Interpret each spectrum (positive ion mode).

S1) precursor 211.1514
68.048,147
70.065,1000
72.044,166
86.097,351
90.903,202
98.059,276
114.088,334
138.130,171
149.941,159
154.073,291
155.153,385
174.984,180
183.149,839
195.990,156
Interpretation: Low-mass fragments fit 72.044 C3H6NO+, 70.065 C4H8N+. Often a marker: 70.065 (proline immonium); isomers are possible. Elutes at 0.3 min.

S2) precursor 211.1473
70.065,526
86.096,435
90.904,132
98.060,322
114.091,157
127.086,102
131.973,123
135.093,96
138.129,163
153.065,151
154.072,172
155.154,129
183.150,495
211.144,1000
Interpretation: Likely Cyclo(proline-leucine), CC(C)CC1NC(=O)C2CCCN2C1=O or a close isomer (C11H18N2O2, [M+H]+). Elutes at 0.3 min.

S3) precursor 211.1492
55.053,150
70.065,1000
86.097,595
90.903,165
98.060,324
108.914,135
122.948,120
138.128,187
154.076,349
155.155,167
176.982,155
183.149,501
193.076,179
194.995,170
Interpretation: Low-mass fragments fit 55.053 C4H7+. Elutes at 0.4 min.

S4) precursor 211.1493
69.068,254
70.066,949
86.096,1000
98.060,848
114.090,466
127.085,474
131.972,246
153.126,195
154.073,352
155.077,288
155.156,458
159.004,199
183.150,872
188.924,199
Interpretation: No annotation. Elutes at 0.4 min.

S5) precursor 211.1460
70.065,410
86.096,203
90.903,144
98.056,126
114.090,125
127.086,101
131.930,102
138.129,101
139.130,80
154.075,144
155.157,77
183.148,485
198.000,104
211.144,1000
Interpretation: Tentatively Cyclo(proline-leucine), CC(C)CC1NC(=O)C2CCCN2C1=O or a related isomer (C11H18N2O2, [M+H]+). Elutes at 0.6 min.

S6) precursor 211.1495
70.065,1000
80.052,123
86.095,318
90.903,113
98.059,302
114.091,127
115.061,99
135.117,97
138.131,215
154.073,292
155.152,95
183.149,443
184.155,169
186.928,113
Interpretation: Not annotated. Elutes at 0.6 min.

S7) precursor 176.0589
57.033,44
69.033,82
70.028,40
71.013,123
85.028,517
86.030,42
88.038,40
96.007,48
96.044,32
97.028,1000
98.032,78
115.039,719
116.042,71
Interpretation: Ion formula probably C6H10NO5+. Confidence 0.79. Elutes at 0.9 min.
Assigned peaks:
  57.033 C3H5O+
  69.033 C4H5O+
  71.013 C3H3O2+
  85.028 C4H5O2+ loss of C2H5NO3
  88.038 C3H6NO2+ loss of C3H4O3
  96.007 C4H2NO2+ loss of C2H8O3
  97.028 C5H5O2+ loss of CH5NO3
  115.039 C5H7O3+ loss of CH3NO2

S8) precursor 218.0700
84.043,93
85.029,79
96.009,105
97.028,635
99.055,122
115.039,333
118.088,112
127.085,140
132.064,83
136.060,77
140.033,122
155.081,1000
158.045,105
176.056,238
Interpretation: Neutral losses: C2H2O to 176.056. Low-mass fragments fit 99.055 C4H7N2O+, 96.009 C4H2NO2+, 85.029 C4H5O2+. Elutes at 1.0 min.

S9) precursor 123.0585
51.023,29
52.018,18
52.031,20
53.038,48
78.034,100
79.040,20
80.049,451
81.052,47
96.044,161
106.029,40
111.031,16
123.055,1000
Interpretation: Unassigned. Elutes at 1.0 min.

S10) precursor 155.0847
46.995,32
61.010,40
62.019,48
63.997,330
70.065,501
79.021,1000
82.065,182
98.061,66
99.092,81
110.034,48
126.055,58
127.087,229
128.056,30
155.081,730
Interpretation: C7H11N2O2+; most likely C7H10N2O2 as [M+H]+. No structure assigned. Elutes at 1.1 min.

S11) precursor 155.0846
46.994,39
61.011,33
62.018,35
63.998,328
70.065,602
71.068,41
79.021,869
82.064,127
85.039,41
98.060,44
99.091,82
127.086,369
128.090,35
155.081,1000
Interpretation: C7H11N2O2+; most likely C7H10N2O2 as [M+H]+. No structure assigned. Elutes at 1.1 min.

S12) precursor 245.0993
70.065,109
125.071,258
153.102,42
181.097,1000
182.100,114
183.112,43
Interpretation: Tentatively Cyclo(L-Pro-OMet), C[S+]([O-])CCC1NC(=O)C2CCCN2C1=O or a related isomer (C10H16N2O3S, [M+H]+). Likely class: Carboxylic acids and derivatives. Confidence 0.62. Elutes at 1.1 min.
Assigned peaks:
  70.065 C4H8N+
  125.071 C6H9N2O+
  153.102 C8H13N2O+ loss of C2H4O2S
  181.097 C9H13N2O2+ loss of CH4OS
  183.112 C9H15N2O2+ loss of CH2OS
Ranked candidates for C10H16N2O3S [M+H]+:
  Cyclo(L-Pro-OMet), C[S+]([O-])CCC1NC(=O)C2CCCN2C1=O (62%)
  not listed (38%)

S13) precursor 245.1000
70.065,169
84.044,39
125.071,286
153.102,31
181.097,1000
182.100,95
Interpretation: Tentatively Cyclo(L-Pro-OMet), C[S+]([O-])CCC1NC(=O)C2CCCN2C1=O or a related isomer (C10H16N2O3S, [M+H]+). Likely class: Carboxylic acids and derivatives. Confidence 0.66. Elutes at 1.1 min.
Assigned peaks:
  70.065 C4H8N+
  125.071 C6H9N2O+
  181.097 C9H13N2O2+ loss of CH4OS
Ranked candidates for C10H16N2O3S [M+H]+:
  Cyclo(L-Pro-OMet), C[S+]([O-])CCC1NC(=O)C2CCCN2C1=O (66%)
  not listed (34%)

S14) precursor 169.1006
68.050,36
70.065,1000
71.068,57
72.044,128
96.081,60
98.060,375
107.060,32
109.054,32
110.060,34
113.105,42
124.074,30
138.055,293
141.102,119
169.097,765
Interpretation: C8H13N2O2+; most likely C8H12N2O2 as [M+H]+. No structure assigned. Confidence 0.89. Elutes at 1.2 min.
Assigned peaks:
  70.065 C4H8N+ loss of C4H5NO2
  72.044 C3H6NO+ loss of C5H7NO
  96.081 C6H10N+ loss of C2H3NO2
  98.060 C5H8NO+ loss of C3H5NO
  138.055 C7H8NO2+ loss of CH5N
  141.102 C7H13N2O+ loss of CO
  169.097 C8H13N2O2+ (precursor)
Ranked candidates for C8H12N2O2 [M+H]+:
  Cyclo(-Ala-Pro), CC1N=C(O)C2CCCN2C1=O (20%)
  CC1C(=O)NC(=O)C2CCCN12 (5%)
  not listed (75%)

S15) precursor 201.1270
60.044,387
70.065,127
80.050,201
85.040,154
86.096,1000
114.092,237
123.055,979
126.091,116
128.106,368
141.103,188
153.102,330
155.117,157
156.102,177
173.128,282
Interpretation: C9H17N2O3+; most likely C9H16N2O3 as [M+H]+. No structure assigned. Confidence 0.85. Elutes at 1.2 min.
Assigned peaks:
  60.044 C2H6NO+
  70.065 C4H8N+
  80.050 C5H6N+
  85.040 C3H5N2O+
  86.096 C5H12N+
  114.092 C6H12NO+ loss of C3H5NO2
  123.055 C6H7N2O+ loss of C3H10O2
  126.091 C7H12NO+ loss of C2H5NO2
  128.106 C7H14NO+ loss of C2H3NO2
  153.102 C8H13N2O+ loss of CH4O2
  155.117 C8H15N2O+ loss of CH2O2
  156.102 C8H14NO2+ loss of CH3NO
  173.128 C8H17N2O2+ loss of CO
Ranked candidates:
  CC(C)CC1N=C(O)C(CO)N=C1O as [M+H]+ (30%)
  Cyclo-(Ile-Ser), CCC(C)C1NC(=O)C(CO)NC1=O as [M+H]+ (14%)
  Serylleucine, CC(C)CC(NC(=O)C(N)CO)C(=O)O as [M+H-H2O]+ (5%)
  not listed (51%)

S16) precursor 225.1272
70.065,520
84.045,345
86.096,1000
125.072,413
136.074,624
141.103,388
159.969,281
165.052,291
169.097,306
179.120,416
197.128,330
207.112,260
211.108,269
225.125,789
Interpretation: C11H17N2O3+; most likely C11H16N2O3 as [M+H]+. No structure assigned. A better scan would help confirm this. Confidence 0.84. Elutes at 1.3 min.
Assigned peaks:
  70.065 C4H8N+
  84.045 C4H6NO+
  86.096 C5H12N+
  125.072 C6H9N2O+
  141.103 C7H13N2O+ loss of C4H4O2
  169.097 C8H13N2O2+ loss of C3H4O
  197.128 C10H17N2O2+ loss of CO
  207.112 C11H15N2O2+ loss of H2O
  211.108 C10H15N2O3+ loss of CH2
  225.125 C11H17N2O3+ (precursor)

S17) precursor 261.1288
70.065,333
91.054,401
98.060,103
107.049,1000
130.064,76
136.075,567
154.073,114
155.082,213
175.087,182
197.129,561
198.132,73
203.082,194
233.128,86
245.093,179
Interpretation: Ranked ion formulas (unconfirmed): C11H21N2O3S+ 0.63. If right, neutral C11H20N2O3S, [M+H]+. Assuming C11H21N2O3S+: peaks explained: 197.129 C10H17N2O2+, 175.087 C10H11N2O+, 155.082 C7H11N2O2+, 136.075 C8H10NO+, 130.064 C9H8N+, 107.049 C7H7O+, 98.060 C5H8NO+, 91.054 C7H7+, 70.065 C4H8N+. Elutes at 1.3 min.

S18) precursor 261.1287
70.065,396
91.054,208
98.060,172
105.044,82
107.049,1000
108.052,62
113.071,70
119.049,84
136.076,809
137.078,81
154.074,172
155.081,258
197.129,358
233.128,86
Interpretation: Low-mass fragments fit 113.071 C5H9N2O+, 91.054 C7H7+. Often a marker: 91.054 (benzyl or tropylium); isomers are possible. Ranked ion formulas (unconfirmed): C11H21N2O3S+ 0.49. Elutes at 1.4 min.

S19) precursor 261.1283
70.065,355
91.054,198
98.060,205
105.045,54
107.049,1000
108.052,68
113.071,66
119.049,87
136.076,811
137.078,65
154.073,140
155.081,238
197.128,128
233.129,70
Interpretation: Low-mass fragments fit 113.071 C5H9N2O+, 91.054 C7H7+, 70.065 C4H8N+. Often a marker: 91.054 (benzyl or tropylium), 70.065 (proline immonium); isomers are possible. Ranked ion formulas (unconfirmed): C11H21N2O3S+ 0.17. Elutes at 1.4 min.

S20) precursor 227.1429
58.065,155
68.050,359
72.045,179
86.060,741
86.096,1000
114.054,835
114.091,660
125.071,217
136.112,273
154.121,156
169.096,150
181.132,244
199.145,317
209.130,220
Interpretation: Neutral losses: H2O to 209.130, CO to 199.145. Elutes at 1.5 min.

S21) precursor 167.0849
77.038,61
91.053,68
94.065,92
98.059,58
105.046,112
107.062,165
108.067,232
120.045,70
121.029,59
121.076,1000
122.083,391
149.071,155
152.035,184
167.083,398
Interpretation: C8H11N2O2+; most likely C8H10N2O2 as [M+H]+. No structure assigned. Confidence 0.86. Elutes at 1.6 min.
Assigned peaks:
  77.038 C6H5+ loss of C2H6N2O2
  91.053 C7H7+ loss of CH4N2O2
  94.065 C6H8N+ loss of C2H3NO2
  98.059 C5H8NO+ loss of C3H3NO
  108.067 C6H8N2+•
  120.045 C7H6NO+ loss of CH5NO
  121.029 C7H5O2+ loss of CH6N2
  121.076 C7H9N2+ loss of CH2O2
  122.083 C7H10N2+•
  149.071 C8H9N2O+ loss of H2O
  167.083 C8H11N2O2+ (precursor)

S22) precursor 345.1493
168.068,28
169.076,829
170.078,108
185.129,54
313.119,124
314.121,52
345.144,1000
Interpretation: C18H21N2O5+; most likely C18H20N2O5 as [M+H]+. No structure assigned. Confidence 0.84. Elutes at 1.7 min.
Assigned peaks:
  169.076 C11H9N2+
  313.119 C17H17N2O4+ loss of CH4O
  345.144 C18H21N2O5+ (precursor)

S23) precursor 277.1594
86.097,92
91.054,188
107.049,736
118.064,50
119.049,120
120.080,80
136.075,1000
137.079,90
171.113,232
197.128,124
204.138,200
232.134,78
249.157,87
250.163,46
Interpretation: Tentatively Cyclo(Tyr-Leu), CC(C)CC1NC(=O)C(Cc2ccc(O)cc2)NC1=O or a related isomer (C15H20N2O3, [M+H]+). Likely class: Carboxylic acids and derivatives. Confidence 0.58. Elutes at 1.7 min.
Assigned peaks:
  86.097 C5H12N+
  91.054 C7H7+
  107.049 C7H7O+
  119.049 C8H7O+
  120.080 C8H10N+
  136.075 C8H10NO+
  171.113 C8H15N2O2+
  197.128 C10H17N2O2+ loss of C5H4O
  204.138 C13H18NO+ loss of C2H3NO2
  232.134 C14H18NO2+ loss of CH3NO
Ranked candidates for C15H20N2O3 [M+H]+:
  Cyclo(Tyr-Leu), CC(C)CC1NC(=O)C(Cc2ccc(O)cc2)NC1=O (58%)
  CCC(C)C1NC(=O)C(Cc2ccc(O)cc2)NC1=O (16%)
  not listed (26%)

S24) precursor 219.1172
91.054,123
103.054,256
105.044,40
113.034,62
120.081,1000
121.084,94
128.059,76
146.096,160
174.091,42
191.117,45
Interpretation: No annotation. Elutes at 1.9 min.

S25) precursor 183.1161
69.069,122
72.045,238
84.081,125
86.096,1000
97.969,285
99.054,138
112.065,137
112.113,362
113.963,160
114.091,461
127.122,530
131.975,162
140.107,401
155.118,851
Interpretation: Neutral losses: HNCO to 140.107. Elutes at 1.9 min.

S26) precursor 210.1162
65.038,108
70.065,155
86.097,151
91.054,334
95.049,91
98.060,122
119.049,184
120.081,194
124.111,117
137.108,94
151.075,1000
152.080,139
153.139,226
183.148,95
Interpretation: C11H16NO3+; most likely C11H15NO3 as [M+H]+. No structure assigned. Confidence 0.83. Elutes at 2.0 min.
Assigned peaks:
  65.038 C5H5+
  70.065 C4H8N+
  91.054 C7H7+
  95.049 C6H7O+
  98.060 C5H8NO+
  119.049 C8H7O+ loss of C3H9NO2
  120.081 C8H10N+ loss of C3H6O3
  124.111 C8H14N+ loss of C3H2O3
  151.075 C9H11O2+ loss of C2H5NO

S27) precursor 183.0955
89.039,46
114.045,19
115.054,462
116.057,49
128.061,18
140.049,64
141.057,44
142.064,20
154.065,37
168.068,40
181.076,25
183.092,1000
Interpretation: No confident match or formula. Elutes at 2.4 min.

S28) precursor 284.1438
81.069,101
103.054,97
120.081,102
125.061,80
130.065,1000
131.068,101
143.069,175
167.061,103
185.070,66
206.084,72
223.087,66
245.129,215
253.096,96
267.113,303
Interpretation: C16H18N3O2+; most likely C16H17N3O2 as [M+H]+. No structure assigned. A better scan would help confirm this. Confidence 0.79. Elutes at 2.7 min.
Assigned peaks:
  81.069 C6H9+
  103.054 C8H7+
  120.081 C8H10N+
  130.065 C9H8N+
  167.061 C11H7N2+
  185.070 C11H9N2O+ loss of C5H9NO
  223.087 C14H11N2O+ loss of C2H7NO
  245.129 C14H17N2O2+ loss of C2HN
  253.096 C15H13N2O2+ loss of CH5N
  267.113 C16H15N2O2+ loss of NH3

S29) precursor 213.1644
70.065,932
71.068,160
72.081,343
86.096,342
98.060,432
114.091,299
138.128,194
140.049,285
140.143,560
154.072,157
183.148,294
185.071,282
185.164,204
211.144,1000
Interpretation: No annotation. Elutes at 2.9 min.

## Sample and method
Instrument: Xevo G2 Q-Tof
Sample: run type: medium control
Project: Stachybotrys at
Keywords: spirolactans
